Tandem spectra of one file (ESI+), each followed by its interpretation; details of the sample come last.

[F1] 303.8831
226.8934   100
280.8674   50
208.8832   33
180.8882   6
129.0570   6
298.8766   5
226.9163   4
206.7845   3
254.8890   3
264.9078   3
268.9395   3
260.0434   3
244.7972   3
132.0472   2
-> Reads as inorganic or metal-containing ion. Confidence 0.80. Retention 5.3 min.

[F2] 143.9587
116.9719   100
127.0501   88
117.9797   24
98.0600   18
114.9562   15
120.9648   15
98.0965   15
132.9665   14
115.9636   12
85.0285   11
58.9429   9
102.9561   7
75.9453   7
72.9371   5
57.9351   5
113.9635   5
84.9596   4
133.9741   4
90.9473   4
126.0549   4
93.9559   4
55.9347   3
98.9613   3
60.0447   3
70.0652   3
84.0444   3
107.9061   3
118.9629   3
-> Reads as inorganic or metal-containing ion. Confidence 0.80. Retention 5.3 min.

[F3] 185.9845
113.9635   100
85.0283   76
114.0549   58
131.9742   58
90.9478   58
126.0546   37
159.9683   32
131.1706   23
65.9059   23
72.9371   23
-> Likely iron adduct ion: FeC5H8NO3+. Confidence 0.91. Retention 5.3 min.

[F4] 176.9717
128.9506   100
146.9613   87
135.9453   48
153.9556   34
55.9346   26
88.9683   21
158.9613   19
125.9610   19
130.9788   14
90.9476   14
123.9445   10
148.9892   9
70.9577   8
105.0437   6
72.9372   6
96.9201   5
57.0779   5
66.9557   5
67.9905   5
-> Reads as inorganic or metal-containing ion. Confidence 0.80. Retention 5.3 min.

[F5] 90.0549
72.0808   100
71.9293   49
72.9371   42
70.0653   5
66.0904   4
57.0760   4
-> Best ion formula, uncertain: C3H8NO2+. Much of the strong signal is not assigned to this ion. Retention 5.4 min.

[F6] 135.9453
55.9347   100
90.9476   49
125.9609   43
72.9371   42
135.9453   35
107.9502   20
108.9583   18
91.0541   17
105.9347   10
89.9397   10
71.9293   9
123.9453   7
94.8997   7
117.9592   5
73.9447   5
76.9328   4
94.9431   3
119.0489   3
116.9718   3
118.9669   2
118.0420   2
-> Reads as inorganic or metal-containing ion. Confidence 0.80. Retention 5.3 min.

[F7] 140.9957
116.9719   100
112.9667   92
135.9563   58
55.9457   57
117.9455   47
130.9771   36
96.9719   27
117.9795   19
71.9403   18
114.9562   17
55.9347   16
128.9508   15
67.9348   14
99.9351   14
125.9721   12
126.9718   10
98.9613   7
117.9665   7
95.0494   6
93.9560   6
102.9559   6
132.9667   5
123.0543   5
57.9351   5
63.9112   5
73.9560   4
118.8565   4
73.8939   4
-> Reads as inorganic or metal-containing ion. Confidence 0.80. Retention 5.3 min.

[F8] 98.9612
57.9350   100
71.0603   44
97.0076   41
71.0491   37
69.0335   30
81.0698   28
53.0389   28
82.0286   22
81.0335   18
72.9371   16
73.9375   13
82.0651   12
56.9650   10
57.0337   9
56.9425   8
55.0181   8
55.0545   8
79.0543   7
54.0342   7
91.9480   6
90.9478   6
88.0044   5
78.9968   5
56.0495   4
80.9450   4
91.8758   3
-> Formula: undetermined. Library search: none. Retention 5.3 min.

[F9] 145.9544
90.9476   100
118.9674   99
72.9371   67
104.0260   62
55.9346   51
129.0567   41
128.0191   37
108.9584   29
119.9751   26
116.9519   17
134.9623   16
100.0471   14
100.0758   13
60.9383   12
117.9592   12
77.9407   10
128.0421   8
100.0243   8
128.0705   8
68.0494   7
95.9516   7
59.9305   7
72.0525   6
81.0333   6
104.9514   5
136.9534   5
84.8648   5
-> Reads as inorganic or metal-containing ion. Confidence 0.80. Retention 5.3 min.

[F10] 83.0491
83.0490   100 [precursor]
55.0545   96 [C4H7+ (loss of CO)]
53.0389   6 [C4H5+ (loss of CH2O)]
79.9873   3
72.9925   3
-> Ion C5H7O+, likely [M+H]+ of C5H6O; structure open. Confidence 0.70. Retention 5.2 min.
Candidates for C5H6O [M+H]+, with the chance of each: 13% 1-methylcycloprop-2-ene-1-carbaldehyde, CC1(C=O)C=C1 | 11% 3-methylcyclopropene-1-carbaldehyde, CC1C=C1C=O | 4% 3-oxabicyclo[3.1.0]hex-1(5)-ene, C1OCC2=C1C2 | 3% 2-Methylfuran, Cc1ccco1 | 69% other

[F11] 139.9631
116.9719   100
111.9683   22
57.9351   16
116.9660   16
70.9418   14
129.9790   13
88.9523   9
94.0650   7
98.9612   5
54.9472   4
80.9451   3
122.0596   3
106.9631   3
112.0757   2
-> Reads as inorganic or metal-containing ion. Confidence 0.80. Retention 5.3 min.

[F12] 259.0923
84.0443   100 [C4H6NO+]
130.0499   40 [C5H8NO3+]
241.0826   32 [C10H13N2O5+ (loss of H2O)]
148.0607   31 [C5H10NO4+]
259.0929   13 [precursor]
195.0762   12 [C9H11N2O3+ (loss of CH2O2 + H2O)]
213.0863   8 [C9H13N2O4+ (loss of CH2O2)]
167.0807   6 [C8H11N2O2+ (loss of C2H4O4)]
102.0548   5 [C4H8NO2+]
134.9863   5
250.2305   5
192.7706   4
-> Tentatively Glu-glu, NC(CCC(=O)O)C(=O)NC(CCC(=O)O)C(=O)O or a related isomer (C10H16N2O7, [M+H-H2O]+). Confidence 0.54. Retention 5.4 min.
Candidates, with the chance of each: 54% Glu-glu, NC(CCC(=O)O)C(=O)NC(CCC(=O)O)C(=O)O as [M+H-H2O]+ | 17% PyroGlu-Glu, O=C(O)CCC(NC(=O)C1CCC(=O)N1)C(=O)O as [M+H]+ | 8% .gamma.-Glutamyl-L-glutamic Acid, NC(CCC(=O)NC(CCC(=O)O)C(=O)O)C(=O)O as [M+H-H2O]+ | 21% other

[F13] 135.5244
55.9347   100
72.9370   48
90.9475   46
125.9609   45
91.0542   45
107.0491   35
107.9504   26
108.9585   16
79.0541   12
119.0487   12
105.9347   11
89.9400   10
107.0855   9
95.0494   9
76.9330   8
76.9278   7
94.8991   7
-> Reads as inorganic or metal-containing ion. Confidence 0.80. Retention 5.2 min.

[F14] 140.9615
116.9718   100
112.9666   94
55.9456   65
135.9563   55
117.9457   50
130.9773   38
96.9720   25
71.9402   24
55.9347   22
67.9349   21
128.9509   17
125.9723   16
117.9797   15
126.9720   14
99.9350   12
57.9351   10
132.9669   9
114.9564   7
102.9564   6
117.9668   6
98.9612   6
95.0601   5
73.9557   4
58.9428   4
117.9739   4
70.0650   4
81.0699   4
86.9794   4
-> Reads as inorganic or metal-containing ion. Confidence 0.80. Retention 5.3 min.

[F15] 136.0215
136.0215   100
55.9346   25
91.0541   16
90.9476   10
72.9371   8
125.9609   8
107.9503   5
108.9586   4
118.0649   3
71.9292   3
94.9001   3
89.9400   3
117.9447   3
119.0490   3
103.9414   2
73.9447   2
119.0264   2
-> Reads as inorganic or metal-containing ion. Confidence 0.80. Retention 5.3 min.

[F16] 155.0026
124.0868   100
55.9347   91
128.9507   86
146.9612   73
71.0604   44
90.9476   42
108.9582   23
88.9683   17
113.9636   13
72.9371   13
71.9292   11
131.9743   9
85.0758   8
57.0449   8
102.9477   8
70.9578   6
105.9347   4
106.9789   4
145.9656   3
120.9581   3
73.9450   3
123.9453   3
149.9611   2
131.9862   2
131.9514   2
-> Reads as inorganic or metal-containing ion. Confidence 0.80. Retention 5.3 min.

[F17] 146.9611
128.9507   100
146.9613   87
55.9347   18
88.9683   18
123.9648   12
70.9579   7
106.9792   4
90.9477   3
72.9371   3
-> Reads as inorganic or metal-containing ion. Confidence 0.80. Retention 5.3 min.

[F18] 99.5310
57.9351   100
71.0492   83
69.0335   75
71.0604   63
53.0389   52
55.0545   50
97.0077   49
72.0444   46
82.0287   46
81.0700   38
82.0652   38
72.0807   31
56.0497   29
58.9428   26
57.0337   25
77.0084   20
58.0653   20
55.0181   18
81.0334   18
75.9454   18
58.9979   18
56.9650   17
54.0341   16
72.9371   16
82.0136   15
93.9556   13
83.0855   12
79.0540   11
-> Formula: undetermined. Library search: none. Retention 5.4 min.

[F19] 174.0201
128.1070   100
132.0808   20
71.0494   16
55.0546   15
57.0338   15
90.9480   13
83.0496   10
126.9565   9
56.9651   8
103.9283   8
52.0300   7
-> Formula: undetermined. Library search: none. Retention 5.2 min.

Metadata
Organism: Homo sapiens
Preparation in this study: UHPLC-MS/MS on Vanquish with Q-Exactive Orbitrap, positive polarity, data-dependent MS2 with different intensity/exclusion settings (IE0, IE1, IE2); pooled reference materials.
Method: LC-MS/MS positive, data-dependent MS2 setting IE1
Material: serum
Project: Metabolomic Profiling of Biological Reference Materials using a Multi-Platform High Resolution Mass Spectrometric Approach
